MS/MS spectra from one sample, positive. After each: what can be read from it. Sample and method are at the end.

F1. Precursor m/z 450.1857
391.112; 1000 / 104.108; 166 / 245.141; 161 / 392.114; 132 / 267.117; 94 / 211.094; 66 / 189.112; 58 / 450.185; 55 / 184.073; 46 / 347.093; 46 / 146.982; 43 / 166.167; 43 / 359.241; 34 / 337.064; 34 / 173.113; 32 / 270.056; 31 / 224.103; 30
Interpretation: Likely the lipid LPC 9:1;O2 (C17H34NO9P, [M+Na]+). Confidence 0.88. Retention 171 s.
Peaks: 104.108 C5H14NO+; 146.982 C2H5NaO4P+; 189.112 C9H17O4+; 211.094 C9H16NaO4+; 245.141 C15H19NO2+•; 391.112 C14H25NaO9P+; 450.185 C17H34NNaO9P+ (precursor)

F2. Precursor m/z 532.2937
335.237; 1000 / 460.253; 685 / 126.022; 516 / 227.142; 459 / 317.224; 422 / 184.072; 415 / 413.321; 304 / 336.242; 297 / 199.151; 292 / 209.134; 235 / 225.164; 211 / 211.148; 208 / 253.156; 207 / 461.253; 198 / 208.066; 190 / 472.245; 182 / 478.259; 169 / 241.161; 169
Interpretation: No formula scored well. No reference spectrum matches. Retention 209 s.

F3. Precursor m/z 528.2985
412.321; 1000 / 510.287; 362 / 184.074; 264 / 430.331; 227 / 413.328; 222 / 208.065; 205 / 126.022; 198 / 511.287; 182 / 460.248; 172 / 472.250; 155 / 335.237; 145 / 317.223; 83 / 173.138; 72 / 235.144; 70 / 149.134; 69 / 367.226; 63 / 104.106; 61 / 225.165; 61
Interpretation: Tentative composition C27H46NO7S+. Retention 209 s.

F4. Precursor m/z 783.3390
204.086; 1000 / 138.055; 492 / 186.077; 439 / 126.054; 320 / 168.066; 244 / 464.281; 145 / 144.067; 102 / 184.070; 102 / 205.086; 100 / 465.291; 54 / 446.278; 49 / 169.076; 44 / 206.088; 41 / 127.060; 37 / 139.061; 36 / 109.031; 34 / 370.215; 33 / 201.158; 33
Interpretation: Small ions: 168.066 C8H10NO3+, 138.055 C7H8NO2+. No formula scored well. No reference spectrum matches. Retention 222 s.

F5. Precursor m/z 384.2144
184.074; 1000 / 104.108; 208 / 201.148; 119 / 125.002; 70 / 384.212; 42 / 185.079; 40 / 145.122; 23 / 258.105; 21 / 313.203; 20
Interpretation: Tentatively the lipid LPC 8:0 (C16H34NO7P, [M+H]+). Confidence 0.60. Retention 223 s.
Peaks: 201.148 C11H21O3+; 384.212 C16H35NO7P+ (precursor)

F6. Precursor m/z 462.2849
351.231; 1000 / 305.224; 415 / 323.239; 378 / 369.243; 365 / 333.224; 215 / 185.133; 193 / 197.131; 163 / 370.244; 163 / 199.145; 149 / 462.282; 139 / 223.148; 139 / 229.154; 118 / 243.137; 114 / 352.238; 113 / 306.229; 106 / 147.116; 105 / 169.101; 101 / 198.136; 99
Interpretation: Small ions: 169.101 C13H13+. No formula scored well. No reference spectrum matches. Retention 239 s.

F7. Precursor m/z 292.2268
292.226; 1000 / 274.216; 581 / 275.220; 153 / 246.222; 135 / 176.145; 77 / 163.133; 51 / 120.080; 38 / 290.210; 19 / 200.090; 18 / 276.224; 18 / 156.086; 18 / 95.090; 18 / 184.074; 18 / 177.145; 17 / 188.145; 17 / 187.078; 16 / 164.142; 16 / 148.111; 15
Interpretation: Mass differences fit H2O to 274.216, CH2O2 to 246.222. Tentative formulas, best first: C18H30NO2+, score 0.72. Top candidate: [M+H]+ of C18H29NO2. If C18H30NO2+: fragment formulas: 274.216 C18H28NO+, 246.222 C17H28N+. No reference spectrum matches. Retention 240 s.

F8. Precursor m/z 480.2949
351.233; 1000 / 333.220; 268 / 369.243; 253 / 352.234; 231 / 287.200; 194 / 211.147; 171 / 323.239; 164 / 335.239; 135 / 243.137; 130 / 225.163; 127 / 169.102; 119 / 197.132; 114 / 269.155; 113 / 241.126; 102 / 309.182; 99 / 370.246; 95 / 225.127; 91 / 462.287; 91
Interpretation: Tentative composition C26H42NO7+. Retention 242 s.

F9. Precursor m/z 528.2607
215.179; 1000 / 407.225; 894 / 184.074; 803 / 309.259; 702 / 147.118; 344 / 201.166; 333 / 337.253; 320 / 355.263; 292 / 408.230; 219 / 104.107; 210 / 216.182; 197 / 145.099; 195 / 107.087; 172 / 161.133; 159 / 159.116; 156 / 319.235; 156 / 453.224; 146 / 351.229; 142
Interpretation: Small ions: 104.107 C5H14NO+. No formula scored well. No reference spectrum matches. Retention 244 s.

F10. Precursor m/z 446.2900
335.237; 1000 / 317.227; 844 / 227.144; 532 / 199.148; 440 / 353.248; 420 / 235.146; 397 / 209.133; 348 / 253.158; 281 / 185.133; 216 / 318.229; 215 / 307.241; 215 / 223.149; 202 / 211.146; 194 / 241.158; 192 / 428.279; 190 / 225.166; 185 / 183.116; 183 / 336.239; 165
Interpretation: Tentatively 7-oxo-glycodeoxycholate, CC(CCC(=O)NCC(=O)O)C1CCC2C3C(=O)CC4CC(O)CCC4(C)C3CC(O)C12C (C26H41NO6, [M+H-H2O]+). Confidence 0.53. Retention 254 s.
Ranked candidates for C26H41NO6 [M+H-H2O]+: 53% 7-oxo-glycodeoxycholate, CC(CCC(=O)NCC(=O)O)C1CCC2C3C(=O)CC4CC(O)CCC4(C)C3CC(O)C12C; 47% something else
Peaks: 185.133 C14H17+; 199.148 C15H19+; 209.133 C16H17+; 223.149 C17H19+; 227.144 C16H19O+; 241.158 C17H21O+; 253.158 C18H21O+; 307.241 C23H31+; 317.227 C24H29+; 335.237 C24H31O+; 353.248 C24H33O2+; 428.279 C26H38NO4+

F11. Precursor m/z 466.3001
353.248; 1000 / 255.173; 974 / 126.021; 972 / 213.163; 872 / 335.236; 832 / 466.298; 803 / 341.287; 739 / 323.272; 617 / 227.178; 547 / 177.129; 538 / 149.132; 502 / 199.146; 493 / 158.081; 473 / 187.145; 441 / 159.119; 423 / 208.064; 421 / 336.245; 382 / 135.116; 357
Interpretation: Small ions: 158.081 C7H12NO3+, 149.132 C11H17+. No formula scored well. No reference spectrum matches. Retention 262 s.

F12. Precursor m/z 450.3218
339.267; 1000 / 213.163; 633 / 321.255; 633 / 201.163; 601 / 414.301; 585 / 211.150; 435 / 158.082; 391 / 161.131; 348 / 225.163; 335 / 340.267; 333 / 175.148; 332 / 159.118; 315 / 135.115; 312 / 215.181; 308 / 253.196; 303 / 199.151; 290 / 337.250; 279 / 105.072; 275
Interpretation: Mass differences fit 2 H2O to 414.301. No formula scored well. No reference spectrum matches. Retention 263 s.

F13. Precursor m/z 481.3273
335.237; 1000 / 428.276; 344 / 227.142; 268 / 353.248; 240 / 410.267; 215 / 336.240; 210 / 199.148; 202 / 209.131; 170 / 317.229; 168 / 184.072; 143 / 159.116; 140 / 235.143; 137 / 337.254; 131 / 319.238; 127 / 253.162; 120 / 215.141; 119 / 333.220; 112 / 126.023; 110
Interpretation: Tentatively 7-oxo-glycodeoxycholate, CC(CCC(=O)NCC(=O)O)C1CCC2C3C(=O)CC4CC(O)CCC4(C)C3CC(O)C12C (C26H41NO6, [M+NH4]+). Confidence 0.61. Retention 267 s.
Ranked candidates for C26H41NO6 [M+NH4]+: 61% 7-oxo-glycodeoxycholate, CC(CCC(=O)NCC(=O)O)C1CCC2C3C(=O)CC4CC(O)CCC4(C)C3CC(O)C12C; 39% something else
Peaks: 159.116 C12H15+; 199.148 C15H19+; 235.143 C13H19N2O2+; 319.238 C19H31N2O2+; 333.220 C24H29O+; 335.237 C24H31O+; 353.248 C24H33O2+; 410.267 C23H38O6+•

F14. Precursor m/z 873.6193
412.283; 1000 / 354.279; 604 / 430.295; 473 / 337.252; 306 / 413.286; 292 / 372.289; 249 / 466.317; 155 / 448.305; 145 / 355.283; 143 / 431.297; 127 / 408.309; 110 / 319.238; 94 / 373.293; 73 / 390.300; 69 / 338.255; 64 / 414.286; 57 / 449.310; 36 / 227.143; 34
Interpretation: C50H85N2O10+; most likely C50H81NO10 as [M+NH4]+. No structure assigned. Confidence 0.74. Retention 271 s.
Ranked candidates: 20% CC(CCC(=O)NCC(=O)OC1CCC2(C)C(C1)CC(O)C1C2CC(O)C2(C)C(C(C)CCC(=O)O)CCC12)C1CCC2C3C(O)CC4CC(O)CCC4(C)C3CC(O)C12C as [M+NH4]+; 6% CC(CCC(=O)NC(O)C(O)NC(=O)CCC(C)C1CCC2C3C(O)CC4CC(O)CCC4(C)C3CC(O)C12C)C1CCC2C3C(O)CC4CC(O)CCC4(C)C3CC(O)C12C as [M+H]+ (in silico); 5% CC(CCC(=O)OC1CCC2(C)C(C1)CC(O)C1C2CC(O)C2(C)C(C(C)CCC(=O)NCC(=O)O)CCC12)C1CCC2C3C(O)CC4CC(O)CCC4(C)C3CC(O)C12C as [M+NH4]+; 69% something else
Peaks: 319.238 C19H31N2O2+; 337.252 C24H33O+; 354.279 C24H36NO+; 372.289 C24H38NO2+; 390.300 C24H40NO3+; 412.283 C26H38NO3+; 430.295 C26H40NO4+; 448.305 C26H42NO5+; 466.317 C26H44NO6+

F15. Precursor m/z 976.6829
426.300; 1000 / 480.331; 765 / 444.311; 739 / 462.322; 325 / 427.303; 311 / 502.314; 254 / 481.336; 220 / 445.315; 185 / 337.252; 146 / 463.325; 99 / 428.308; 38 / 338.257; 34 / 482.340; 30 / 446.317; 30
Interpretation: Likely Ala-CA, CC(NC(=O)CCC(C)C1CCC2C3C(O)CC4CC(O)CCC4(C)C3CC(O)C12C)C(=O)O or a close isomer (C27H45NO6, [2M+NH4]+). This ion alone may not settle the call. Confidence 0.84. Retention 288 s.
Peaks: 337.252 C24H33O+; 426.300 C27H40NO3+; 444.311 C27H42NO4+; 462.322 C27H44NO5+; 480.331 C27H46NO6+

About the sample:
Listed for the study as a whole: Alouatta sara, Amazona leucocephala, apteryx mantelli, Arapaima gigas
Acquired on: maXis
This injection: order: primates; method: positive ESI, C18, maXis qTOF; material: gall bladder; extract: methanol (100%)
Study: BileAcid - AnimalExtracts 88 positive
MassIVE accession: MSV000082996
